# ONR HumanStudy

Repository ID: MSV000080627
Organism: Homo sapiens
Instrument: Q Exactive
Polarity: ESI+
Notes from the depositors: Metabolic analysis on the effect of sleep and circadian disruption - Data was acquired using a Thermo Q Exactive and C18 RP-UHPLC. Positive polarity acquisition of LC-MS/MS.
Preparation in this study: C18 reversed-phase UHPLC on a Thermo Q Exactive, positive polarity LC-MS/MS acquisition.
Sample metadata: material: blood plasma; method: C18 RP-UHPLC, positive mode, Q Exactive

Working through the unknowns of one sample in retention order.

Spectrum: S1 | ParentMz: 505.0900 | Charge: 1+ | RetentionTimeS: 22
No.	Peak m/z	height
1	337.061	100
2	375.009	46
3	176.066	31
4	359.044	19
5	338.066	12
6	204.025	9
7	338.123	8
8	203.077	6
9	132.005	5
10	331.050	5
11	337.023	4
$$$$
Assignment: No annotation.

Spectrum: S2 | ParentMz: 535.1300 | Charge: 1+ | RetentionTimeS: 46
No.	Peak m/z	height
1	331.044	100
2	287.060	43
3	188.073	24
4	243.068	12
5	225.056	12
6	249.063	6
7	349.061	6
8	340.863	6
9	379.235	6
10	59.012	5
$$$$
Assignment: Formula candidates: C18H29N2NaO13P+ (score 0.10, explains 88%).

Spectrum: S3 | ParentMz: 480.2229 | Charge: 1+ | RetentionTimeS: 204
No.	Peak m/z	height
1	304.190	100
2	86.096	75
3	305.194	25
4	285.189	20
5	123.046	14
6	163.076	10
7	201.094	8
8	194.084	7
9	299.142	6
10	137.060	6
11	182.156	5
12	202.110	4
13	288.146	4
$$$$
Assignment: Neutral losses: C6H8O6 to 304.190. Low-mass fragments fit 137.060 C8H9O2+, 86.096 C5H12N+. Possible markers: 86.096 (leucine or isoleucine immonium).

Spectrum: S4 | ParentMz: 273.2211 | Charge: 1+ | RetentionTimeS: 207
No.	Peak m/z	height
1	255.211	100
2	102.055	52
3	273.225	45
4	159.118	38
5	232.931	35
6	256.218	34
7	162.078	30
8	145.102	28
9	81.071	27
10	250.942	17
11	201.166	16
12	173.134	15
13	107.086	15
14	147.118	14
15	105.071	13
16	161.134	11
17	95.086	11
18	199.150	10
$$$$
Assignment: Composition C19H29O+; not identified further.

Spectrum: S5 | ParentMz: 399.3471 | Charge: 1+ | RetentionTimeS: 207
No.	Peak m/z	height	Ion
1	107.049	100	C7H7O+
2	71.086	44	C5H11+
3	147.067	44
4	129.054	42	C6H9O3+
5	101.061	34	C5H9O2+
6	111.045	27	C6H7O2+
7	57.071	22	C4H9+
8	85.102	18	C6H13+
9	123.117	9	C9H15+
10	81.071	8	C6H9+
11	343.386	7
12	168.957	6
13	169.060	6
14	113.119	6
15	143.096	6
16	155.170	6
$$$$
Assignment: Ion C24H47O4+, likely [M+H]+ of C24H46O4; structure open. Confidence 0.70.
Possible structures for C24H46O4 [M+H]+ (probability): bis(7-methyloctyl) hexanedioate, CC(C)CCCCCCOC(=O)CCCCC(=O)OCCCCCCC(C)C, p=0.08; Dilauroyl peroxide, CCCCCCCCCCCC(=O)OOC(=O)CCCCCCCCCCC, p=0.05; bis(2-ethylheptyl) hexanedioate, CCCCCC(CC)COC(=O)CCCCC(=O)OCC(CC)CCCCC (in silico), p=0.05; 1-O-[(3R)-3-ethylheptyl] 6-O-(3-propylhexyl) hexanedioate, CCCCC(CC)CCOC(=O)CCCCC(=O)OCCC(CCC)CCC, p=0.04; not listed, p=0.78

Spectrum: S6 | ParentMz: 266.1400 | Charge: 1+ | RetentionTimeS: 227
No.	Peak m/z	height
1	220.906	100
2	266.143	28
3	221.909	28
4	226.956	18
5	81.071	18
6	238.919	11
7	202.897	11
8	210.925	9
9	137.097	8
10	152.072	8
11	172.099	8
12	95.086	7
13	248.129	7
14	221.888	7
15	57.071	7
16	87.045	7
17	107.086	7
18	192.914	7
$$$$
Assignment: Low-mass fragments fit 107.086 C8H11+, 95.086 C7H11+, 87.045 C4H7O2+, 81.071 C6H9+, 57.071 C4H9+.

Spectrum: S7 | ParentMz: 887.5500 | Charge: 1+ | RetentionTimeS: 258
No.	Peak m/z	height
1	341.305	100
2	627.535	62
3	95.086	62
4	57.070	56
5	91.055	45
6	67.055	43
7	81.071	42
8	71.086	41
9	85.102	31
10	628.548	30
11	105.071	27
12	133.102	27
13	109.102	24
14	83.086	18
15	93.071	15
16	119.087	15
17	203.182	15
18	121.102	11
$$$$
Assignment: Low-mass fragments fit 109.102 C8H13+, 95.086 C7H11+, 93.071 C7H9+, 91.055 C7H7+, 83.086 C6H11+, 71.086 C5H11+, 57.070 C4H9+. Possible markers: 91.055 (benzyl or tropylium).

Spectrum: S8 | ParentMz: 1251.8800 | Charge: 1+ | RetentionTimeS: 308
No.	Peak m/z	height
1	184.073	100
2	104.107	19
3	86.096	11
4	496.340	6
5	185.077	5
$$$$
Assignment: Low-mass fragments fit 104.107 C5H14NO+, 86.096 C5H12N+. Possible markers: 104.107 (choline).

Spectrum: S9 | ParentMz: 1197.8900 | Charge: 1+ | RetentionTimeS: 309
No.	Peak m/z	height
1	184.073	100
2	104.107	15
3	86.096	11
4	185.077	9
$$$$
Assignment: Low-mass fragments fit 104.107 C5H14NO+, 86.096 C5H12N+.

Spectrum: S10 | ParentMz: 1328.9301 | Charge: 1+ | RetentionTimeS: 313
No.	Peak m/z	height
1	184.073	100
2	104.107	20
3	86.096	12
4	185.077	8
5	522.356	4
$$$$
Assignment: Low-mass fragments fit 104.107 C5H14NO+, 86.096 C5H12N+. Possible markers: 104.107 (choline).

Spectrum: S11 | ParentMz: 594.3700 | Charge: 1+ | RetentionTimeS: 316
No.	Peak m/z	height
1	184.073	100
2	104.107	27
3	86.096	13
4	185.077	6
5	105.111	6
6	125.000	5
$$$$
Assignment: Low-mass fragments fit 104.107 C5H14NO+, 86.096 C5H12N+. Possible markers: 104.107 (choline).

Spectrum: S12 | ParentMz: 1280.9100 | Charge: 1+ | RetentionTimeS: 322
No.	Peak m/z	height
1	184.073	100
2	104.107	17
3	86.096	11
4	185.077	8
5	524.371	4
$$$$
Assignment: Low-mass fragments fit 104.107 C5H14NO+, 86.096 C5H12N+. Possible markers: 104.107 (choline).

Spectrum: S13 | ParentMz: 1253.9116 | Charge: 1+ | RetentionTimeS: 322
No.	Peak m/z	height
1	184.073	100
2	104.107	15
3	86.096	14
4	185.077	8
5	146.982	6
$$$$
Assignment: Low-mass fragments fit 104.107 C5H14NO+, 86.096 C5H12N+. Possible markers: 104.107 (choline).

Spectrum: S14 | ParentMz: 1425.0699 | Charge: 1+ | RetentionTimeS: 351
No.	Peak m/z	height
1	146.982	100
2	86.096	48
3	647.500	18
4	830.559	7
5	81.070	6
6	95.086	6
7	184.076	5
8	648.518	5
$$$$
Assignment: Low-mass fragments fit 95.086 C7H11+, 86.096 C5H12N+, 81.070 C6H9+.

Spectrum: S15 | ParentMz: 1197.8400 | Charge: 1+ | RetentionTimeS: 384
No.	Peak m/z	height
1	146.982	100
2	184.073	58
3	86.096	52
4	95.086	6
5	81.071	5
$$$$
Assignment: Low-mass fragments fit 95.086 C7H11+, 86.096 C5H12N+.

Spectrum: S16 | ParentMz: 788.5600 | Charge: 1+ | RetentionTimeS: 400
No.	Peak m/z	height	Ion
1	184.073	100
2	86.096	15	C5H12N+
3	146.982	10	C2H5NaO4P+
4	185.077	10
5	125.000	4
$$$$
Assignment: Ion formula probably C44H80NNaO7P+. Confidence 0.89.
